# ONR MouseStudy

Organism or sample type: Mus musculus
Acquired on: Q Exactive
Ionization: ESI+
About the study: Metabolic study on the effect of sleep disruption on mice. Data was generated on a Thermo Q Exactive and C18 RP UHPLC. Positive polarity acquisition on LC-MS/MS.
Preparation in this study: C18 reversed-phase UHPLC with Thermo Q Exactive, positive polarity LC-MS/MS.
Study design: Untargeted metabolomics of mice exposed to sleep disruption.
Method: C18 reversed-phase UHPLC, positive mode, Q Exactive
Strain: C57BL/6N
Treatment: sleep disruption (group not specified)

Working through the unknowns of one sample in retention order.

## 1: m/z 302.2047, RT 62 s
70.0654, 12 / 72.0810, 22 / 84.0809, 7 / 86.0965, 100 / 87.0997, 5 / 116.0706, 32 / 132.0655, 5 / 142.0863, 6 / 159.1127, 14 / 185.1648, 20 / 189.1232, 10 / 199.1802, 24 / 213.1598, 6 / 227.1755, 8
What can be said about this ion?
By mass alone: 86.0965 C5H12N+, 84.0809 C5H10N+, 72.0810 C4H10N+, 70.0654 C4H8N+. Commonly read as 86.0965 (leucine or isoleucine immonium), though other structures fit.

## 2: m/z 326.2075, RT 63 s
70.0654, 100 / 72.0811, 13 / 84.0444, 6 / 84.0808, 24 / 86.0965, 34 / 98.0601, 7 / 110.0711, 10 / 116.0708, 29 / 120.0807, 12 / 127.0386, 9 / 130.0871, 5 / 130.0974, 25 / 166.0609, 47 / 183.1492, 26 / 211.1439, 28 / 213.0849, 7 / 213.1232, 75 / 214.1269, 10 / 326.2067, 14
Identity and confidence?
[M+H]+ of C16H27N3O4; a weak lead is Ile-Pro-Pro, CCC(C)C(N)C(=O)N1CCCC1C(=O)N1CCCC1C(=O)O or something close to it. Class: Polypeptides.
Possible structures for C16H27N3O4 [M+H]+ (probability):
- 54% Ile-Pro-Pro, CCC(C)C(N)C(=O)N1CCCC1C(=O)N1CCCC1C(=O)O
- 13% Leu-Pro-Pro, CC(C)CC(N)C(=O)N1CCCC1C(=O)N1CCCC1C(=O)O
- 33% something else
Peak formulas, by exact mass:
- 70.0654: C4H8N+
- 72.0811: C4H10N+
- 84.0444: C4H6NO+
- 84.0808: C5H10N+
- 86.0965: C5H12N+
- 98.0601: C5H8NO+
- 110.0711: C5H8N3+
- 116.0708: C5H10NO2+
- 120.0807: C8H10N+
- 127.0386: C6H7O3+ loss of C10H21N3O
- 130.0871: C6H12NO2+ loss of C10H16N2O2
- 130.0974: C5H12N3O+ loss of C11H16O3
- 166.0609: C7H8N3O2+ loss of C9H20O2
- 183.1492: C10H19N2O+ loss of C6H9NO3
- 211.1439: C11H19N2O2+ loss of C5H9NO2
- 213.1232: C10H17N2O3+ loss of C6H11NO
- 326.2067: precursor

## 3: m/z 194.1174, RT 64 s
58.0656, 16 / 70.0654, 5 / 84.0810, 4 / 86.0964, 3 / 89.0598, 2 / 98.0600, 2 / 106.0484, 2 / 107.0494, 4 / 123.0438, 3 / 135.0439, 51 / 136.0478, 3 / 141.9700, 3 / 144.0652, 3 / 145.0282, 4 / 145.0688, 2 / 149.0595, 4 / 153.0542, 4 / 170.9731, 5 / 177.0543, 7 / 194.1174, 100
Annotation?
C11H16NO2+; most likely C11H15NO2 as [M+H]+. No structure assigned.
Peak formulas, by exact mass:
- 58.0656: C3H8N+ loss of C8H8O2
- 70.0654: C4H8N+ loss of C7H8O2
- 84.0810: C5H10N+ loss of C6H6O2
- 86.0964: C5H12N+ loss of C6H4O2
- 98.0600: C5H8NO+ loss of C6H8O
- 107.0494: C7H7O+ loss of C4H9NO
- 123.0438: C7H7O2+ loss of C4H9N
- 135.0439: C8H7O2+ loss of C3H9N
- 149.0595: C9H9O2+ loss of C2H7N
- 194.1174: precursor

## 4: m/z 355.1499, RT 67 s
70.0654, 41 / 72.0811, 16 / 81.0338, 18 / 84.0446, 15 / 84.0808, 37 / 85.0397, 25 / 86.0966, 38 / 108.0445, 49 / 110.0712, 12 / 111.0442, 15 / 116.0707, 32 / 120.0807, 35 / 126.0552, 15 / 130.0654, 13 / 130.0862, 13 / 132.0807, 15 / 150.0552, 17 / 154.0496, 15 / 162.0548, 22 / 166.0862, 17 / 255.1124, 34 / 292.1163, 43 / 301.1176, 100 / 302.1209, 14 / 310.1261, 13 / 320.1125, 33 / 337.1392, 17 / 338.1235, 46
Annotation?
C16H23N2O7+; most likely C16H22N2O7 as [M+H]+. No structure assigned. A better scan would help confirm this.
Peak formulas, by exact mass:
- 70.0654: C4H8N+
- 72.0811: C4H10N+
- 81.0338: C5H5O+
- 84.0446: C4H6NO+
- 84.0808: C5H10N+
- 85.0397: C3H5N2O+
- 86.0966: C5H12N+
- 108.0445: C6H6NO+
- 111.0442: C6H7O2+
- 116.0707: C5H10NO2+
- 120.0807: C8H10N+
- 126.0552: C6H8NO2+
- 130.0654: C9H8N+
- 130.0862: C6H12NO2+
- 132.0807: C9H10N+
- 150.0552: C8H8NO2+
- 154.0496: C7H8NO3+
- 162.0548: C9H8NO2+ loss of C7H15NO5
- 166.0862: C9H12NO2+ loss of C7H11NO5
- 255.1124: C15H15N2O2+ loss of CH8O5
- 292.1163: C15H18NO5+ loss of CH5NO2
- 301.1176: C16H17N2O4+ loss of 3 H2O
- 320.1125: C16H18NO6+ loss of H2O + NH3
- 337.1392: C16H21N2O6+ loss of H2O
- 338.1235: C16H20NO7+ loss of NH3

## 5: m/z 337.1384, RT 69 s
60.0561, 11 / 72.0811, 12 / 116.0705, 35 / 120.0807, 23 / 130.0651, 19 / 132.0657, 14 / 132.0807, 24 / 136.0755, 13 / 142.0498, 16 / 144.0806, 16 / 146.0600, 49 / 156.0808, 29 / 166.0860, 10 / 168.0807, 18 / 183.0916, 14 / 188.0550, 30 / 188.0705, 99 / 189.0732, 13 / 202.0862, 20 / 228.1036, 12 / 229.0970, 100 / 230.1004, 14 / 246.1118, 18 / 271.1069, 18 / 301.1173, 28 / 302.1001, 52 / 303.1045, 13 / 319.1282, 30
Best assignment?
C16H21N2O6+; most likely C16H20N2O6 as [M+H]+. No structure assigned. A better scan would help confirm this.
Peak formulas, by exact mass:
- 72.0811: C4H10N+
- 116.0705: C5H10NO2+
- 120.0807: C8H10N+
- 130.0651: C9H8N+
- 132.0657: C5H10NO3+
- 132.0807: C9H10N+
- 136.0755: C8H10NO+
- 142.0498: C6H8NO3+ loss of C10H13NO3
- 144.0806: C10H10N+ loss of C6H11NO6
- 146.0600: C9H8NO+ loss of C7H13NO5
- 156.0808: C11H10N+ loss of C5H11NO6
- 166.0860: C9H12NO2+ loss of C7H9NO4
- 168.0807: C12H10N+ loss of C4H11NO6
- 183.0916: C12H11N2+ loss of C4H10O6
- 188.0550: C7H10NO5+ loss of C9H11NO
- 188.0705: C11H10NO2+ loss of C5H11NO4
- 202.0862: C12H12NO2+ loss of C4H9NO4
- 229.0970: C13H13N2O2+ loss of C3H8O4
- 246.1118: C14H16NO3+ loss of C2H5NO3
- 271.1069: C15H15N2O3+ loss of CH6O3
- 301.1173: C16H17N2O4+ loss of 2 H2O
- 319.1282: C16H19N2O5+ loss of H2O

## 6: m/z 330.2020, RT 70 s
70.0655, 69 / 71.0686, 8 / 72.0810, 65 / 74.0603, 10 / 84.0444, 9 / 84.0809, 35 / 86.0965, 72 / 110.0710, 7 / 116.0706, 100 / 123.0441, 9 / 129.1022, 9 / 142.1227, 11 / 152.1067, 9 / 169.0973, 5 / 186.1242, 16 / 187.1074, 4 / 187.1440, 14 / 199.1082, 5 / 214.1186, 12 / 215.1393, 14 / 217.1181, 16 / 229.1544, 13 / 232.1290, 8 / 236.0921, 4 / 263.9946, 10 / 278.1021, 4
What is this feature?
[M+H]+ of C15H27N3O5; a weak lead is Ile-Thr-Pro, CCC(C)C(N)C(=O)NC(C(=O)N1CCCC1C(=O)O)C(C)O or something close to it. Class: Carboxylic acids and derivatives.
Possible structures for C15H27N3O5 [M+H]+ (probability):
- 9% Ile-Thr-Pro, CCC(C)C(N)C(=O)NC(C(=O)N1CCCC1C(=O)O)C(C)O
- 7% Leu-Thr-Pro, CC(C)CC(N)C(=O)NC(C(=O)N1CCCC1C(=O)O)C(C)O
- 84% something else
Peak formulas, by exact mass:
- 70.0655: C4H8N+
- 72.0810: C4H10N+
- 74.0603: C3H8NO+
- 84.0444: C4H6NO+
- 84.0809: C5H10N+
- 86.0965: C5H12N+
- 110.0710: C5H8N3+
- 116.0706: C5H10NO2+
- 123.0441: C7H7O2+
- 129.1022: C6H13N2O+
- 142.1227: C8H16NO+ loss of C7H12N2O4
- 152.1067: C9H14NO+ loss of C6H14N2O4
- 169.0973: C8H13N2O2+ loss of C7H15NO3
- 186.1242: C8H16N3O2+ loss of C7H12O3
- 187.1074: C8H15N2O3+ loss of C7H13NO2
- 187.1440: C9H19N2O2+ loss of C6H9NO3
- 199.1082: C9H15N2O3+ loss of C6H13NO2
- 214.1186: C9H16N3O3+ loss of C6H12O2
- 215.1393: C10H19N2O3+ loss of C5H9NO2
- 217.1181: C9H17N2O4+ loss of C6H11NO
- 229.1544: C11H21N2O3+ loss of C4H7NO2
- 232.1290: C9H18N3O4+ loss of C6H10O

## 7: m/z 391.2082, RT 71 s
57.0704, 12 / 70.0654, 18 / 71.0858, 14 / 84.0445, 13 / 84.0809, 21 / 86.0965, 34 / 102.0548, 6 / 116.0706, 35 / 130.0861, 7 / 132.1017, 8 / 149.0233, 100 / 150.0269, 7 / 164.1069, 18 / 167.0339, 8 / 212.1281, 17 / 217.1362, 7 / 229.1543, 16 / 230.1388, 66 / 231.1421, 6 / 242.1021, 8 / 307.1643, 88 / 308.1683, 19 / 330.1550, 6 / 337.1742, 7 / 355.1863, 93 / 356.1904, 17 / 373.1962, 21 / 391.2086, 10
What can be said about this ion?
Precursor loses 2 H2O to 355.1863, C6H10O5 to 229.1543. By mass alone: 116.0706 C5H10NO2+, 102.0548 C4H8NO2+, 86.0965 C5H12N+, 84.0809 C5H10N+, 84.0445 C4H6NO+, 71.0858 C5H11+, 70.0654 C4H8N+, 57.0704 C4H9+. Commonly read as 86.0965 (leucine or isoleucine immonium), 84.0809 (lysine or pipecolate immonium), 70.0654 (proline immonium), though other structures fit.

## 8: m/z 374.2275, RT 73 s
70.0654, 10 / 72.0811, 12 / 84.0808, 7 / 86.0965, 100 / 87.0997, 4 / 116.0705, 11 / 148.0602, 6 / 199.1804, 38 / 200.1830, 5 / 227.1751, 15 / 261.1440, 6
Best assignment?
[M+H]+ of C17H31N3O6; a weak lead is Ile-Ile-Glu, CCC(C)C(N)C(=O)NC(C(=O)NC(CCC(=O)O)C(=O)O)C(C)CC or something close to it.
Possible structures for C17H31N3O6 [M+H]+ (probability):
- 16% Ile-Ile-Glu, CCC(C)C(N)C(=O)NC(C(=O)NC(CCC(=O)O)C(=O)O)C(C)CC
- 10% Leu-Leu-Glu, CC(C)CC(N)C(=O)NC(CC(C)C)C(=O)NC(CCC(=O)O)C(=O)O
- 7% Ile-Leu-Glu, CCC(C)C(N)C(=O)NC(CC(C)C)C(=O)NC(CCC(=O)O)C(=O)O
- 5% Leu-Ile-Glu, CCC(C)C(NC(=O)C(N)CC(C)C)C(=O)NC(CCC(=O)O)C(=O)O
- 62% something else
Peak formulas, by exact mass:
- 70.0654: C4H8N+
- 72.0811: C4H10N+
- 84.0808: C5H10N+
- 86.0965: C5H12N+
- 116.0705: C5H10NO2+
- 148.0602: C5H10NO4+
- 199.1804: C11H23N2O+ loss of C6H9NO5
- 227.1751: C12H23N2O2+ loss of C5H9NO4
- 261.1440: C11H21N2O5+ loss of C6H11NO

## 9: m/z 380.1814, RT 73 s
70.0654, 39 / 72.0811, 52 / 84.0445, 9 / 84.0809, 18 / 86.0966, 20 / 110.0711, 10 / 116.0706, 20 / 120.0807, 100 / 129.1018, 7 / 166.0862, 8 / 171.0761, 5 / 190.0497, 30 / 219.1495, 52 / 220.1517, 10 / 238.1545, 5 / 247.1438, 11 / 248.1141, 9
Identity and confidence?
[M+H]+ of C18H25N3O6; a weak lead is Val-Phe-Asp, CC(C)C(N)C(=O)NC(Cc1ccccc1)C(=O)NC(CC(=O)O)C(=O)O or something close to it. Class: Polypeptides.
Possible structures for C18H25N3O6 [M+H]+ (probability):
- 68% Val-Phe-Asp, CC(C)C(N)C(=O)NC(Cc1ccccc1)C(=O)NC(CC(=O)O)C(=O)O
- 32% something else
Peak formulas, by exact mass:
- 70.0654: C4H8N+
- 72.0811: C4H10N+
- 84.0445: C4H6NO+
- 84.0809: C5H10N+
- 86.0966: C5H12N+
- 110.0711: C5H8N3+
- 116.0706: C5H10NO2+
- 120.0807: C8H10N+
- 129.1018: C6H13N2O+
- 166.0862: C9H12NO2+
- 171.0761: C7H11N2O3+
- 190.0497: C10H8NO3+ loss of C8H18N2O3
- 219.1495: C13H19N2O+ loss of C5H7NO5
- 238.1545: C12H20N3O2+ loss of C6H6O4
- 247.1438: C14H19N2O2+ loss of C4H7NO4
- 248.1141: C10H18NO6+ loss of C8H8N2

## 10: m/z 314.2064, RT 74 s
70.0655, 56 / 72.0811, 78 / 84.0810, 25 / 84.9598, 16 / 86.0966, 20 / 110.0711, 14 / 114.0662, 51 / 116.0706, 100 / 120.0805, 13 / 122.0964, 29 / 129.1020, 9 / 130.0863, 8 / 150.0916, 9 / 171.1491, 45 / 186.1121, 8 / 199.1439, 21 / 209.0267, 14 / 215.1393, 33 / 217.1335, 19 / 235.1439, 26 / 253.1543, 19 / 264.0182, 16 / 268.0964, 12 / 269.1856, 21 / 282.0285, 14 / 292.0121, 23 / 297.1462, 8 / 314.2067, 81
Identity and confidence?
C15H28N3O4+; most likely C15H27N3O4 as [M+H]+. No structure assigned.
Possible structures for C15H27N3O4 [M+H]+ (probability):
- 46% Val-Val-Pro, CC(C)C(N)C(=O)NC(C(=O)N1CCCC1C(=O)O)C(C)C
- 54% something else
Peak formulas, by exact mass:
- 70.0655: C4H8N+
- 72.0811: C4H10N+
- 84.0810: C5H10N+
- 86.0966: C5H12N+
- 110.0711: C5H8N3+
- 114.0662: C4H8N3O+
- 116.0706: C5H10NO2+ loss of C10H18N2O2
- 120.0805: C8H10N+ loss of C7H18N2O4
- 122.0964: C8H12N+ loss of C7H16N2O4
- 129.1020: C6H13N2O+ loss of C9H15NO3
- 130.0863: C6H12NO2+ loss of C9H16N2O2
- 150.0916: C9H12NO+ loss of C6H16N2O3
- 171.1491: C9H19N2O+ loss of C6H9NO3
- 186.1121: C9H16NO3+ loss of C6H12N2O
- 199.1439: C10H19N2O2+ loss of C5H9NO2
- 215.1393: C10H19N2O3+ loss of C5H9NO
- 217.1335: C13H17N2O+ loss of C2H11NO3
- 235.1439: C13H19N2O2+ loss of C2H9NO2
- 253.1543: C13H21N2O3+ loss of C2H7NO
- 269.1856: C14H25N2O3+ loss of CH3NO
- 314.2067: precursor

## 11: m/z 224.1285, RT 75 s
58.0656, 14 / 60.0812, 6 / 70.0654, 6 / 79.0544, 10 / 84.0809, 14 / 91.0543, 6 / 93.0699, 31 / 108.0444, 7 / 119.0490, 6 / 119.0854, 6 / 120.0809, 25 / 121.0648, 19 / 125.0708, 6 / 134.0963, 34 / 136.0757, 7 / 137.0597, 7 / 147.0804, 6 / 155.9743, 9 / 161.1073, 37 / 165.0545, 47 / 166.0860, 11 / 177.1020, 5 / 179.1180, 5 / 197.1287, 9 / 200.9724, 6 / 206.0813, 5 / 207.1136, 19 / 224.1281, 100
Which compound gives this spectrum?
Ion formula C12H18NO3+; adduct and structure open. A better scan would help confirm this.
Peak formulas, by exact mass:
- 58.0656: C3H8N+ loss of C9H10O3
- 60.0812: C3H10N+ loss of C9H8O3
- 70.0654: C4H8N+ loss of C8H10O3
- 79.0544: C6H7+ loss of C6H11NO3
- 84.0809: C5H10N+ loss of C7H8O3
- 91.0543: C7H7+ loss of C5H11NO3
- 93.0699: C7H9+ loss of C5H9NO3
- 108.0444: C6H6NO+ loss of C6H12O2
- 119.0490: C8H7O+ loss of C4H11NO2
- 119.0854: C9H11+ loss of C3H7NO3
- 120.0809: C8H10N+ loss of C4H8O3
- 121.0648: C8H9O+ loss of C4H9NO2
- 134.0963: C9H12N+ loss of C3H6O3
- 136.0757: C8H10NO+ loss of C4H8O2
- 137.0597: C8H9O2+ loss of C4H9NO
- 147.0804: C10H11O+ loss of C2H7NO2
- 165.0545: C9H9O3+ loss of C3H9N
- 166.0860: C9H12NO2+ loss of C3H6O
- 224.1281: precursor

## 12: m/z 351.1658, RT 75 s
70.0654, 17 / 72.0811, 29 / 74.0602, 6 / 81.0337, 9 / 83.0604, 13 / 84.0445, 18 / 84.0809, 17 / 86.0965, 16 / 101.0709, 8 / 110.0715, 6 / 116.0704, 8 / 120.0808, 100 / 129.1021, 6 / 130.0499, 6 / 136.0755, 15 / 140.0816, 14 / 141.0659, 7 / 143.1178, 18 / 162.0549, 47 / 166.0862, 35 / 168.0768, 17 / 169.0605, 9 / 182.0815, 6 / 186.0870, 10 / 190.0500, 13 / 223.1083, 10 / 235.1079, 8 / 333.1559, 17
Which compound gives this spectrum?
[M+H]+ of C16H22N4O5; probably Gln-Gly-Phe, NC(=O)CCC(N)C(=O)NCC(=O)NC(Cc1ccccc1)C(=O)O or a near isomer. Class: Polypeptides.
Possible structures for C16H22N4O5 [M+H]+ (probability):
- 74% Gln-Gly-Phe, NC(=O)CCC(N)C(=O)NCC(=O)NC(Cc1ccccc1)C(=O)O
- 26% something else
Peak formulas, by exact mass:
- 70.0654: C4H8N+
- 72.0811: C4H10N+
- 74.0602: C3H8NO+
- 81.0337: C5H5O+
- 83.0604: C4H7N2+
- 84.0445: C4H6NO+
- 84.0809: C5H10N+
- 86.0965: C5H12N+
- 101.0709: C4H9N2O+
- 110.0715: C5H8N3+
- 116.0704: C5H10NO2+
- 120.0808: C8H10N+
- 129.1021: C6H13N2O+
- 130.0499: C5H8NO3+
- 136.0755: C8H10NO+
- 140.0816: C6H10N3O+
- 141.0659: C6H9N2O2+
- 143.1178: C7H15N2O+
- 162.0549: C9H8NO2+ loss of C7H15N3O3
- 166.0862: C9H12NO2+ loss of C7H11N3O3
- 168.0768: C7H10N3O2+ loss of C9H13NO3
- 169.0605: C7H9N2O3+ loss of C9H14N2O2
- 182.0815: C9H12NO3+ loss of C7H11N3O2
- 186.0870: C7H12N3O3+ loss of C9H11NO2
- 190.0500: C10H8NO3+ loss of C6H15N3O2
- 223.1083: C11H15N2O3+ loss of C5H8N2O2
- 235.1079: C12H15N2O3+ loss of C4H8N2O2
- 333.1559: C16H21N4O4+ loss of H2O

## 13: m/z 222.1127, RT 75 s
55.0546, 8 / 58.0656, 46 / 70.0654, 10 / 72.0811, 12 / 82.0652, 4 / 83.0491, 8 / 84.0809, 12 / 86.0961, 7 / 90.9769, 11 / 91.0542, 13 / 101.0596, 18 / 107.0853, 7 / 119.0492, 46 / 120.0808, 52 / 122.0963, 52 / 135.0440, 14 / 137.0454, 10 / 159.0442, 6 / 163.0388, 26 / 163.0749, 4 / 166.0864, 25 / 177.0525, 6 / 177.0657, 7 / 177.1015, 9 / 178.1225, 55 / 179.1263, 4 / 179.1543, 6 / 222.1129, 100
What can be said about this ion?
Ion formula C12H16NO3+; adduct and structure open. A better scan would help confirm this.
Peak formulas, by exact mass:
- 55.0546: C4H7+ loss of C8H9NO3
- 58.0656: C3H8N+ loss of C9H8O3
- 70.0654: C4H8N+ loss of C8H8O3
- 72.0811: C4H10N+ loss of C8H6O3
- 82.0652: C5H8N+ loss of C7H8O3
- 83.0491: C5H7O+ loss of C7H9NO2
- 84.0809: C5H10N+ loss of C7H6O3
- 86.0961: C5H12N+ loss of C7H4O3
- 91.0542: C7H7+ loss of C5H9NO3
- 101.0596: C5H9O2+ loss of C7H7NO
- 107.0853: C8H11+ loss of C4H5NO3
- 119.0492: C8H7O+ loss of C4H9NO2
- 120.0808: C8H10N+ loss of C4H6O3
- 122.0963: C8H12N+ loss of C4H4O3
- 135.0440: C8H7O2+ loss of C4H9NO
- 159.0442: C10H7O2+ loss of C2H9NO
- 163.0388: C9H7O3+ loss of C3H9N
- 163.0749: C10H11O2+ loss of C2H5NO
- 166.0864: C9H12NO2+ loss of C3H4O
- 178.1225: C11H16NO+ loss of CO2
- 222.1129: precursor

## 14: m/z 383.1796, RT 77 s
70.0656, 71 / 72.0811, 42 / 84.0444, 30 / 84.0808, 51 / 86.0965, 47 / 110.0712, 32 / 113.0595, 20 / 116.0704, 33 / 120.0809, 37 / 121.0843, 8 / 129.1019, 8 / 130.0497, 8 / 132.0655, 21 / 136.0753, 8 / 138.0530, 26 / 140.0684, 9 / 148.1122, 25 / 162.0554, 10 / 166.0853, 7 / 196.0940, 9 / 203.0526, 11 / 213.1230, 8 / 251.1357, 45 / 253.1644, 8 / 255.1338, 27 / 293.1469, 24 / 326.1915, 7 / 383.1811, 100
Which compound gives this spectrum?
C16H28N2NaO7+; most likely C16H28N2O7 as [M+Na]+. No structure assigned. This ion alone may not settle the call.
Peak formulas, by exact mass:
- 70.0656: C4H8N+
- 72.0811: C4H10N+
- 84.0444: C4H6NO+
- 84.0808: C5H10N+
- 86.0965: C5H12N+
- 113.0595: C6H9O2+
- 116.0704: C5H10NO2+
- 120.0809: C8H10N+
- 129.1019: C6H13N2O+
- 130.0497: C5H8NO3+
- 132.0655: C5H10NO3+
- 136.0753: C8H10NO+
- 138.0530: C5H9NNaO2+
- 140.0684: C5H11NNaO2+
- 148.1122: C10H14N+
- 162.0554: C9H8NO2+
- 166.0853: C9H12NO2+
- 196.0940: C8H15NNaO3+ loss of C8H13NO4
- 203.0526: C6H12NaO6+ loss of C10H16N2O
- 213.1230: C10H17N2O3+ loss of C6H11NaO4
- 251.1357: C11H20N2NaO3+ loss of C5H8O4
- 253.1644: C11H25O6+ loss of C5H3N2NaO
- 255.1338: C12H19N2O4+ loss of C4H9NaO3
- 293.1469: C13H22N2NaO4+ loss of C3H6O3
- 383.1811: precursor

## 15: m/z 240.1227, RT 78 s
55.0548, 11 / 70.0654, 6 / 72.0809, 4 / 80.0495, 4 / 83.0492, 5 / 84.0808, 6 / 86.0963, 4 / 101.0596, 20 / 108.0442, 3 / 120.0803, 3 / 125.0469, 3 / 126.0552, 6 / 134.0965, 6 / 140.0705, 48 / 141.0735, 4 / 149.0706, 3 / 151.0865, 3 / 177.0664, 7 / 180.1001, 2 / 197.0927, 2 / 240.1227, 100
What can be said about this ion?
Ion formula C12H18NO4+; adduct and structure open. A better scan would help confirm this.
Peak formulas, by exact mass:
- 55.0548: C4H7+ loss of C8H11NO4
- 83.0492: C5H7O+ loss of C7H11NO3
- 101.0596: C5H9O2+ loss of C7H9NO2
- 240.1227: precursor

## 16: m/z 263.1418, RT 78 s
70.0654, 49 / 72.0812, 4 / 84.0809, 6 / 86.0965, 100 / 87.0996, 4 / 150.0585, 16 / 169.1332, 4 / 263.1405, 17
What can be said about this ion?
C11H23N2O3S+; most likely C11H22N2O3S as [M+H]+. No structure assigned.
Possible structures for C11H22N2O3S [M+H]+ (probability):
- 17% Leu-met, CSCCC(NC(=O)C(N)CC(C)C)C(=O)O
- 7% H-Ile-Met-OH, CCC(C)C(N)C(=O)NC(CCSC)C(=O)O
- 76% something else
Peak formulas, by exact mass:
- 70.0654: C4H8N+ loss of C7H15NO3S
- 72.0812: C4H10N+ loss of C7H13NO3S
- 84.0809: C5H10N+ loss of C6H13NO3S
- 86.0965: C5H12N+ loss of C6H11NO3S
- 150.0585: C5H12NO2S+ loss of C6H11NO
- 169.1332: C9H17N2O+ loss of C2H6O2S
- 263.1405: precursor

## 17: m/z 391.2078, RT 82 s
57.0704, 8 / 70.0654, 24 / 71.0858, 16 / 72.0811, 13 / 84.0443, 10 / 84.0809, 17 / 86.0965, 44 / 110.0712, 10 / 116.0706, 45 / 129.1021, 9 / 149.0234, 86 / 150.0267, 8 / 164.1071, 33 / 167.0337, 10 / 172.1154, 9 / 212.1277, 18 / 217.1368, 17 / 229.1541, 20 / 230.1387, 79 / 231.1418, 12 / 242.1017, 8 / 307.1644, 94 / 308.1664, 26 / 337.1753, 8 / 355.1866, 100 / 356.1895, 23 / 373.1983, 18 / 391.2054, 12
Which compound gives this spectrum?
C17H31N2O8+; most likely C17H30N2O8 as [M+H]+. No structure assigned. Class: Carboxylic acids and derivatives. A better scan would help confirm this.
Possible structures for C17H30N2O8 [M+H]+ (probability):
- 12% CC(C)CC(NCC(=O)C(O)C(O)C(O)CO)C(=O)N1CCCC1C(=O)O (in silico)
- 88% something else
Peak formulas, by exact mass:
- 57.0704: C4H9+
- 70.0654: C4H8N+
- 71.0858: C5H11+
- 72.0811: C4H10N+
- 84.0443: C4H6NO+
- 84.0809: C5H10N+
- 86.0965: C5H12N+
- 116.0706: C5H10NO2+
- 129.1021: C6H13N2O+
- 149.0234: C8H5O3+
- 164.1071: C10H14NO+
- 167.0337: C8H7O4+
- 212.1277: C11H18NO3+ loss of C6H13NO5
- 229.1541: C11H21N2O3+ loss of C6H10O5
- 230.1387: C11H20NO4+ loss of C6H11NO4
- 242.1017: C11H16NO5+ loss of C6H15NO3
- 307.1644: C16H23N2O4+ loss of CH8O4
- 337.1753: C17H25N2O5+ loss of 3 H2O
- 355.1866: C17H27N2O6+ loss of 2 H2O
- 373.1983: C17H29N2O7+ loss of H2O
- 391.2054: precursor

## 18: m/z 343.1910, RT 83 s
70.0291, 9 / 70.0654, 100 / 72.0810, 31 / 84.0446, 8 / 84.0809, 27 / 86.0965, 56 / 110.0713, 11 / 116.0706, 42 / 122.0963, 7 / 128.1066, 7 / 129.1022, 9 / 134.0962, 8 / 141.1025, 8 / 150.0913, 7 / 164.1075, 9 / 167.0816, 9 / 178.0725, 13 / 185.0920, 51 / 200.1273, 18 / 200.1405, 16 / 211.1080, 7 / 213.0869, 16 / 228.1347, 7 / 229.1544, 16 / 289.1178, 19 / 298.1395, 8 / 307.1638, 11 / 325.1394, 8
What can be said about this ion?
By mass alone: 164.1075 C10H14NO+, 141.1025 C7H13N2O+, 134.0962 C9H12N+, 122.0963 C8H12N+, 116.0706 C5H10NO2+, 86.0965 C5H12N+, 84.0809 C5H10N+, 84.0446 C4H6NO+, 72.0810 C4H10N+, 70.0654 C4H8N+, 70.0291 C3H4NO+. Commonly read as 86.0965 (leucine or isoleucine immonium), 84.0809 (lysine or pipecolate immonium), 70.0654 (proline immonium), though other structures fit.

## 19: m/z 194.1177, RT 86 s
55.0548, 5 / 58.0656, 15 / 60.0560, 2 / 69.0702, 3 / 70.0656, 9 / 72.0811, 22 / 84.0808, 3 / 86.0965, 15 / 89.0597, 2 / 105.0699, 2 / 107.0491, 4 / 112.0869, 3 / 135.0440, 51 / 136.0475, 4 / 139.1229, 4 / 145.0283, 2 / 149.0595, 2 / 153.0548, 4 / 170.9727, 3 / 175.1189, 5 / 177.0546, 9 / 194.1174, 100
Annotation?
C11H16NO2+; most likely C11H15NO2 as [M+H]+. No structure assigned.
Possible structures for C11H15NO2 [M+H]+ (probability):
- 7% Butyl 4-aminobenzoate, CCCCOC(=O)c1ccc(N)cc1
- 5% 1,3-Benzodioxolylbutanamine, CCC(N)Cc1ccc2c(c1)OCO2
- 88% something else
Peak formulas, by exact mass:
- 55.0548: C4H7+ loss of C7H9NO2
- 58.0656: C3H8N+ loss of C8H8O2
- 69.0702: C5H9+ loss of C6H7NO2
- 70.0656: C4H8N+ loss of C7H8O2
- 72.0811: C4H10N+ loss of C7H6O2
- 84.0808: C5H10N+ loss of C6H6O2
- 86.0965: C5H12N+ loss of C6H4O2
- 105.0699: C8H9+ loss of C3H7NO2
- 107.0491: C7H7O+ loss of C4H9NO
- 135.0440: C8H7O2+ loss of C3H9N
- 149.0595: C9H9O2+ loss of C2H7N
- 194.1174: precursor
